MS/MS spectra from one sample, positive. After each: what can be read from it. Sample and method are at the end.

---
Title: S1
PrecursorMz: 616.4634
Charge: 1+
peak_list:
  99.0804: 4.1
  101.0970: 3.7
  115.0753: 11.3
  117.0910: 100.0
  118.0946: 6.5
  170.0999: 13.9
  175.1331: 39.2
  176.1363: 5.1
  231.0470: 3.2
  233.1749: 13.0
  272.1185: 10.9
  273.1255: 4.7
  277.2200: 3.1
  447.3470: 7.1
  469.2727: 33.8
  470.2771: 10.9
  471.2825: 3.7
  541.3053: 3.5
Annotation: [M+NH4]+ of C30H62O11, probably PPG (10), CC(O)COC(C)COC(C)COC(C)COC(C)COC(C)COC(C)COC(C)COC(C)COC(C)CO. Class: Organooxygen compounds. Confidence 0.76. RT = 4.4 min.
Peak assignments: 99.0804 = C6H11O+; 115.0753 = C6H11O2+; 117.0910 = C6H13O2+; 175.1331 = C9H19O3+; 233.1749 = C12H25O4+
Possible structures for C30H62O11 [M+NH4]+ (probability): 76% PPG (10), CC(O)COC(C)COC(C)COC(C)COC(C)COC(C)COC(C)COC(C)COC(C)COC(C)CO; 24% something else

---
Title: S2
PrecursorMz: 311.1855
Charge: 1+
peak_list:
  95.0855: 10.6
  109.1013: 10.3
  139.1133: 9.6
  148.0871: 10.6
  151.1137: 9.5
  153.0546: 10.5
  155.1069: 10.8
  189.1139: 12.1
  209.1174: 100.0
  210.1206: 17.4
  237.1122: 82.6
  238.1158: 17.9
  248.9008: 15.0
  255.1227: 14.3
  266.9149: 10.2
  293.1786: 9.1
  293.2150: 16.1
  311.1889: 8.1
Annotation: Ion formula probably C17H27O5+. This scan alone may not settle the call. Confidence 0.81. RT = 4.6 min.
Peak assignments: 95.0855 = C7H11+; 109.1013 = C8H13+; 153.0546 = C8H9O3+; 155.1069 = C9H15O2+; 209.1174 = C12H17O3+; 237.1122 = C13H17O4+ (C4H10O lost); 255.1227 = C13H19O5+ (C4H8 lost); 311.1889 = C17H27O5+ precursor

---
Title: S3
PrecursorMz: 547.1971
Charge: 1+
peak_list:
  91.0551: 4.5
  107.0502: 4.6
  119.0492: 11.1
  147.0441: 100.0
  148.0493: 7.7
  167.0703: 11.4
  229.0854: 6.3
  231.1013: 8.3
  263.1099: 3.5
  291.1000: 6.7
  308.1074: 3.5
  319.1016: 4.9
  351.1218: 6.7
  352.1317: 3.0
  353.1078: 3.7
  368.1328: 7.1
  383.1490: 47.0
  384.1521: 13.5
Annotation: Ion C31H31O9+, likely [M+H]+ of C31H30O9; structure open. Confidence 0.75. RT = 4.6 min.
Peak assignments: 91.0551 = C7H7+; 119.0492 = C8H7O+; 147.0441 = C9H7O2+; 167.0703 = C9H11O3+; 229.0854 = C14H13O3+; 231.1013 = C14H15O3+; 319.1016 = C13H19O9+; 351.1218 = C21H19O5+; 383.1490 = C22H23O6+

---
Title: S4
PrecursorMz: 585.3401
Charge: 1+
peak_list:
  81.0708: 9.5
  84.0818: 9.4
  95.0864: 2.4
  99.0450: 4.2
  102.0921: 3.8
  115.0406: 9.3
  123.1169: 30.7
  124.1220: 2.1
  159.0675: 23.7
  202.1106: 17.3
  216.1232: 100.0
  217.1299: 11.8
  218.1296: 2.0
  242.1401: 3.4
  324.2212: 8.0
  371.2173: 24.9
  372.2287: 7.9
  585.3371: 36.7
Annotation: Ion formula probably C29H49N2O10+. Confidence 0.58. RT = 4.3 min.
Peak assignments: 81.0708 = C6H9+; 84.0818 = C5H10N+; 99.0450 = C5H7O2+; 123.1169 = C9H15+; 159.0675 = C10H9NO+•; 202.1106 = C12H14N2O+•; 216.1232 = C10H18NO4+; 371.2173 = C18H31N2O6+; 585.3371 = C29H49N2O10+ precursor

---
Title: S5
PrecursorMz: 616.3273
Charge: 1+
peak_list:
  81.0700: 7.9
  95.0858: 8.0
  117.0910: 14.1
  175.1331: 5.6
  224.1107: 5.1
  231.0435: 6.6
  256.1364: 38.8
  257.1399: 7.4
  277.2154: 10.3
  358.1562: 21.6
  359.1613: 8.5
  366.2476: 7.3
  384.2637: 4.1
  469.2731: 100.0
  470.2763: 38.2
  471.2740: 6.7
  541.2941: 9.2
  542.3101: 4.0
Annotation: By mass alone: 95.0858 C7H11+, 81.0700 C6H9+. No formula scored well. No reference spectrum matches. RT = 4.5 min

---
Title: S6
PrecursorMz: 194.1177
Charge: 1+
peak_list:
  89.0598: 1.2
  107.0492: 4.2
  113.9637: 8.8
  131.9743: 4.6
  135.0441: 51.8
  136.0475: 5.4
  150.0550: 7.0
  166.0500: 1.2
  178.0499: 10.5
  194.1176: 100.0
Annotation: Ion C11H16NO2+, likely [M+H]+ of C11H15NO2; structure open. Confidence 0.74. RT = 4.4 min.
Peak assignments: 107.0492 = C7H7O+ (C4H9NO lost); 135.0441 = C8H7O2+ (C3H9N lost); 150.0550 = C8H8NO2+ (C3H8 lost); 194.1176 = C11H16NO2+ precursor

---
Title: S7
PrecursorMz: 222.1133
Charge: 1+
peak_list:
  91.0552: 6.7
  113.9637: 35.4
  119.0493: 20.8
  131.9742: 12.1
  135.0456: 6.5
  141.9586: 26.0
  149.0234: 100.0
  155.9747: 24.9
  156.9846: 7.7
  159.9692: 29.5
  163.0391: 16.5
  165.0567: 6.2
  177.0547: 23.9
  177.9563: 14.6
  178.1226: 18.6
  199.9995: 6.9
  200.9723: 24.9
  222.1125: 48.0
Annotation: Ion formula C12H16NO3+; adduct and structure open. This scan alone may not settle the call. Confidence 0.98. RT = 4.4 min.
Peak assignments: 91.0552 = C7H7+; 119.0493 = C8H7O+; 149.0234 = C8H5O3+ (C4H11N lost); 163.0391 = C9H7O3+ (C3H9N lost); 177.0547 = C10H9O3+ (C2H7N lost); 178.1226 = C11H16NO+ (CO2 lost); 222.1125 = C12H16NO3+ precursor
Possible structures for C12H16NO3 [M]+ (probability): 9% C[N+](C)(C)CC(=O)c1ccc(C(=O)O)cc1 (in silico); 3% [2-(1,3-benzodioxol-5-yl)-2-oxoethyl]-trimethylazanium, C[N+](C)(C)CC(=O)c1ccc2c(c1)OCO2; 88% something else

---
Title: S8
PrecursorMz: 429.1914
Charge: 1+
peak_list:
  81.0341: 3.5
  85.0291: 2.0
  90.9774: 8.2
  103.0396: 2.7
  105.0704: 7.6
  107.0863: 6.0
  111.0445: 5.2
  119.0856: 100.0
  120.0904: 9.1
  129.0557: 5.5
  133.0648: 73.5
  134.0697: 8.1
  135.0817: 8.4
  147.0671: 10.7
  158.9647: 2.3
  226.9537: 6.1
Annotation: Ion formula probably C24H29O7+. Confidence 0.74. RT = 4.4 min.
Peak assignments: 105.0704 = C8H9+; 107.0863 = C8H11+; 111.0445 = C6H7O2+; 119.0856 = C9H11+; 133.0648 = C9H9O+

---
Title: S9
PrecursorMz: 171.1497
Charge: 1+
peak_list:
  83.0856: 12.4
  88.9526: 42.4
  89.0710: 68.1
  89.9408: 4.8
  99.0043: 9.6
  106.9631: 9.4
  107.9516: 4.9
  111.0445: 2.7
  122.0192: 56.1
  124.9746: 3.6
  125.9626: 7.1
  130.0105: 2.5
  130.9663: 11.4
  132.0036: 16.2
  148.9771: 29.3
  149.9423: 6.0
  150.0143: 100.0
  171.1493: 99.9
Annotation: Ion formula probably C9H19N2O+. This spectrum alone may not be enough to confirm it. Much of the strong signal is not assigned to this ion. RT = 4.4 min

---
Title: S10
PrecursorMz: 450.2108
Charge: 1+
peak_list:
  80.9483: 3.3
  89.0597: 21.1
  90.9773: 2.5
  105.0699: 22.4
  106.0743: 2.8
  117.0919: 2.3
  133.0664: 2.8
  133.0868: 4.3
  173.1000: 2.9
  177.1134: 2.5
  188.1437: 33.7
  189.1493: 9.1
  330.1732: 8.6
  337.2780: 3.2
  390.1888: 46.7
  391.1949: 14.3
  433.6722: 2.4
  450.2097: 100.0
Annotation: Losses from the precursor: C2H4O2 to 390.1888. By mass alone: 133.0868 C6H13O3+, 117.0919 C6H13O2+, 105.0699 C8H9+, 89.0597 C4H9O2+. Possible markers: 89.0597 (polyethylene glycol unit). No formula scored well. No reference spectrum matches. RT = 4.5 min

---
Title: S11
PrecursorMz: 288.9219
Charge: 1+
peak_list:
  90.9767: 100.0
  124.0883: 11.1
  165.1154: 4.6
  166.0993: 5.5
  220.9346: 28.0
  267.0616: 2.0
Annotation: Reads as inorganic or metal-containing ion. Confidence 0.80. RT = 4.5 min

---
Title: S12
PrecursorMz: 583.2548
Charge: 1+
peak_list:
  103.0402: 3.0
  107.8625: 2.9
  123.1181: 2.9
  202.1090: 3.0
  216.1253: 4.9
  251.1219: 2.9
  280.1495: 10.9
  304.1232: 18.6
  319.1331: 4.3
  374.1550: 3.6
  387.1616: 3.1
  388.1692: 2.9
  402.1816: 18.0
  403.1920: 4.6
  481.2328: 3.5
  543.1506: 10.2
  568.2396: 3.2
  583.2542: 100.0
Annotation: Ion formula probably C30H40NaO10+. This scan alone may not settle the call. RT = 4.4 min

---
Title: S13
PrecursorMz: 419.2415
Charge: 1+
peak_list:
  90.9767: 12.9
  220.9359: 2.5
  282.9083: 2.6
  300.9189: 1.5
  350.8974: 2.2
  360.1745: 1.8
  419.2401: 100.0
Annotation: Ion formula probably C22H36NaO6+. This ion alone may not settle the call. RT = 4.6 min

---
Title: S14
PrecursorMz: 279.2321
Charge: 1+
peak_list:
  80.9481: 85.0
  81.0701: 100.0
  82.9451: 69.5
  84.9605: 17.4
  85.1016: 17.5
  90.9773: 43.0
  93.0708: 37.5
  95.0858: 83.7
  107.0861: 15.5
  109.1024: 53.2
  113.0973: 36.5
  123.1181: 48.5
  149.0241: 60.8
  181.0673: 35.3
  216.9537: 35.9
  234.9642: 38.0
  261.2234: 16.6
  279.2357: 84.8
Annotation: By mass alone: 107.0861 C8H11+, 95.0858 C7H11+, 93.0708 C7H9+, 85.1016 C6H13+, 81.0701 C6H9+. No formula scored well. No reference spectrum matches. RT = 4.4 min

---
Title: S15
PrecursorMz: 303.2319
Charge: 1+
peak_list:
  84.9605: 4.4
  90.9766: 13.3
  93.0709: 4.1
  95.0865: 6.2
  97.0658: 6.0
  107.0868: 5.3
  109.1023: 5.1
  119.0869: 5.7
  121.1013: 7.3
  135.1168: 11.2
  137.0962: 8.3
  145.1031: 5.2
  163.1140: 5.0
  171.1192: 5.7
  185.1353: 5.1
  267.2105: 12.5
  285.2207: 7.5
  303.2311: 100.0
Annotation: Ion formula C20H31O2+; adduct and structure open. RT = 4.5 min

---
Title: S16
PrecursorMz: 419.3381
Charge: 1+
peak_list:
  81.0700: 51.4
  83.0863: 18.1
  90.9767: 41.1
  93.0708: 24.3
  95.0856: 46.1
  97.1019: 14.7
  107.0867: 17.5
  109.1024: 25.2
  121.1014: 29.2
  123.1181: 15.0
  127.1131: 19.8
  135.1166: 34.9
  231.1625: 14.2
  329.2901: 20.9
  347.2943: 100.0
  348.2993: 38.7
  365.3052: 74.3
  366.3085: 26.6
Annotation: Losses from the precursor: 3 H2O to 365.3052. By mass alone: 135.1166 C10H15+, 121.1014 C9H13+, 97.1019 C7H13+, 95.0856 C7H11+, 93.0708 C7H9+, 83.0863 C6H11+, 81.0700 C6H9+. Candidate ion formulas, none certain: C23H47O6+ (53% of fragment height); C24H43N4O2+ (64% of fragment height). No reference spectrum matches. RT = 4.5 min

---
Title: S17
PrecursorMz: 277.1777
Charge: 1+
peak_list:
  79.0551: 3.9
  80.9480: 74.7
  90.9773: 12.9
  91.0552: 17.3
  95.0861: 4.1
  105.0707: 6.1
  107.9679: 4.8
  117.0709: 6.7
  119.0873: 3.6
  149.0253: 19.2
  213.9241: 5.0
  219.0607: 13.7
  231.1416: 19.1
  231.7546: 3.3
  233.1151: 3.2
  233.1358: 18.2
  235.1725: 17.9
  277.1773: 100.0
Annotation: Ion formula C15H26NaO3+; adduct and structure open. This ion alone may not settle the call. Much of the strong signal is not assigned to this ion. RT = 4.5 min

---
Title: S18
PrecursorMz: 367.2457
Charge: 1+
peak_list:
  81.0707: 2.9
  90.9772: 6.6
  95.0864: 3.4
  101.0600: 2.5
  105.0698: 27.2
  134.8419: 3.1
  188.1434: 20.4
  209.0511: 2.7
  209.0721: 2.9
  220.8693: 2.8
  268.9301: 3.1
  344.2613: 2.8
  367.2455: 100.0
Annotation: Ion formula C19H36NaO5+; adduct and structure open. This ion alone may not settle the call. RT = 4.5 min

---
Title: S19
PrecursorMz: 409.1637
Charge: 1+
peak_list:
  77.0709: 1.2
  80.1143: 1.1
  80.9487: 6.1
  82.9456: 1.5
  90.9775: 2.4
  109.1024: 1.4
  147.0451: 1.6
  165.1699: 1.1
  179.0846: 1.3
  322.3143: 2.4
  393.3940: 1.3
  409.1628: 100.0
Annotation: Ion formula probably C22H26NaO6+. This scan alone may not settle the call. RT = 4.5 min

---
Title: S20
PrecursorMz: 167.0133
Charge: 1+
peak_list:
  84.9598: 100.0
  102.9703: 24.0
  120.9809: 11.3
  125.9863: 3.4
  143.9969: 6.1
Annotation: Reads as inorganic or metal-containing ion. Confidence 0.80. RT = 4.5 min

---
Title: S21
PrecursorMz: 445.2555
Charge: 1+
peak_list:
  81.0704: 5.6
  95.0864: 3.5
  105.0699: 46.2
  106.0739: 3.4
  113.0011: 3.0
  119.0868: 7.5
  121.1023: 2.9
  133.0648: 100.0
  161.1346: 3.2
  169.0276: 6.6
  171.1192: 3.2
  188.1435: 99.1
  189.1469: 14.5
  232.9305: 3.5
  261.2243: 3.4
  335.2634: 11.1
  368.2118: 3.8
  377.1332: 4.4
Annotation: By mass alone: 105.0699 C8H9+, 81.0704 C6H9+. No formula scored well. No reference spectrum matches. RT = 4.5 min

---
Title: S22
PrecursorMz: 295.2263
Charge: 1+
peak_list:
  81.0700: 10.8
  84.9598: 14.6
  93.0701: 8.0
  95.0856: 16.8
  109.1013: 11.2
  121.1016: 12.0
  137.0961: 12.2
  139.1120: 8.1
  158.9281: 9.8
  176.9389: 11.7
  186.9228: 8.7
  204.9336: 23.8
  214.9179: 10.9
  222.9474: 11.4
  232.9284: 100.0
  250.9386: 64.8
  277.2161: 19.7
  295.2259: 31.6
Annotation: Ion formula probably C18H31O3+. Much of the strong signal is not assigned to this ion. RT = 4.4 min

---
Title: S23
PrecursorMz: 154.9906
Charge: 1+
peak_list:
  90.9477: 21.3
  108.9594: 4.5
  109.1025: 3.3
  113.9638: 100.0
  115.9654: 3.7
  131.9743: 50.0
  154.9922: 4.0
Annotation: Reads as inorganic or metal-containing ion. Confidence 0.80. RT = 4.5 min

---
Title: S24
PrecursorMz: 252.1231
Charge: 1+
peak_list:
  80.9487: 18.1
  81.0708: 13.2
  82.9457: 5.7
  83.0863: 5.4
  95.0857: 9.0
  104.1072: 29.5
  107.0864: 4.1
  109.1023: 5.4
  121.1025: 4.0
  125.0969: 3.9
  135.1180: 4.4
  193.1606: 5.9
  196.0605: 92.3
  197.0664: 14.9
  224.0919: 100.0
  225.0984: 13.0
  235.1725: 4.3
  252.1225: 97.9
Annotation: [M+H]+ of C13H17NO4, probably CCOC(=O)c1cc(C(=O)OCC)c(C)nc1C. Confidence 0.73. RT = 4.4 min.
Peak assignments: 81.0708 = C6H9+; 83.0863 = C6H11+; 95.0857 = C7H11+; 104.1072 = C5H14NO+; 107.0864 = C8H11+; 196.0605 = C9H10NO4+ (C4H8 lost); 224.0919 = C11H14NO4+ (C2H4 lost); 252.1225 = C13H18NO4+ precursor
Possible structures for C13H17NO4 [M+H]+ (probability): 73% CCOC(=O)c1cc(C(=O)OCC)c(C)nc1C; 27% something else

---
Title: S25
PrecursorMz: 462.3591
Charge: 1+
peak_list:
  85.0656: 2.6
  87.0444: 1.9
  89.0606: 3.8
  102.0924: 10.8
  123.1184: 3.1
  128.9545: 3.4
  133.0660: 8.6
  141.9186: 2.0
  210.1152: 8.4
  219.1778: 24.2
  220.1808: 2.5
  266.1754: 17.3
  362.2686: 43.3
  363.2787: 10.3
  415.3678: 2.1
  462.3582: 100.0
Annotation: Ion C28H48NO4+, likely [M+H]+ of C28H47NO4; structure open. This scan alone may not settle the call. Confidence 0.79. RT = 4.5 min.
Peak assignments: 85.0656 = C5H9O+; 87.0444 = C4H7O2+; 102.0924 = C5H12NO+; 266.1754 = C15H24NO3+; 362.2686 = C22H36NO3+; 363.2787 = C22H37NO3+•; 462.3582 = C28H48NO4+ precursor
Possible structures for C28H47NO4 [M+H]+ (probability): 17% CCCCc1cc(CCC(=O)OCCN2C(C)(C)CC(O)CC2(C)C)cc(CCCC)c1O; 7% CC(C)(C)c1cc(CCC(=O)OCCN2C(C)(C)CC(O)CC2(C)C)cc(C(C)(C)C)c1O (in silico); 6% CC(C)(C)c1cc(CCC(=O)OC2CC(C)(C)N(CCO)C(C)(C)C2)cc(C(C)(C)C)c1O; 70% something else

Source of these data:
Species: Zea mays with Bacillus subtilis
Mass spectrometer: Q-Exactive
Preparation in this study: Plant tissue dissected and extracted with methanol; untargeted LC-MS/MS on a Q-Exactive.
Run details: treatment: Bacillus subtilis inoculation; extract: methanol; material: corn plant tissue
Data set: Corn-Bacillus Interaction V
Accession: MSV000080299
